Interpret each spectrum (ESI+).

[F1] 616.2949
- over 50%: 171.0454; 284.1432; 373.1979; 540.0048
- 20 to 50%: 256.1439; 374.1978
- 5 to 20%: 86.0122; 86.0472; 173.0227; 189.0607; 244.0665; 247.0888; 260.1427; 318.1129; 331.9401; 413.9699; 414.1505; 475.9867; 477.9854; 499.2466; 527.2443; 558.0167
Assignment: No annotation. Observed at 116 s.

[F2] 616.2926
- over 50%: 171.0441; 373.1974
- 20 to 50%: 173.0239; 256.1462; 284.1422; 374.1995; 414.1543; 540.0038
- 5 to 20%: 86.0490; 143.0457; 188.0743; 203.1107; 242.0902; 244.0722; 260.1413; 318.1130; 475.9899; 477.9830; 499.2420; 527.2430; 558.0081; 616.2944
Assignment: Candidate ion formulas, none certain: C29H47NO11P+ (score 0.10, explains 77%). Observed at 117 s.

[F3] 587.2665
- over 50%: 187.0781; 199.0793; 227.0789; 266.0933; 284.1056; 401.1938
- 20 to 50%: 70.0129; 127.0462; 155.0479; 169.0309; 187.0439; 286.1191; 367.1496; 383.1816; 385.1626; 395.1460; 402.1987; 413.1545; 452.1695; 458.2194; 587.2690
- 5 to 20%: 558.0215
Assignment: Neutral losses: C5H7NO3 to 458.2194. Observed at 121 s.

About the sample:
Organism or sample type: Pseudomonas fluorescens
MS platform: impact HD
Run details: setting: growth temperature 30 C; strain: DSM 106121; extract: water; medium: DSMZ medium 514
Dataset: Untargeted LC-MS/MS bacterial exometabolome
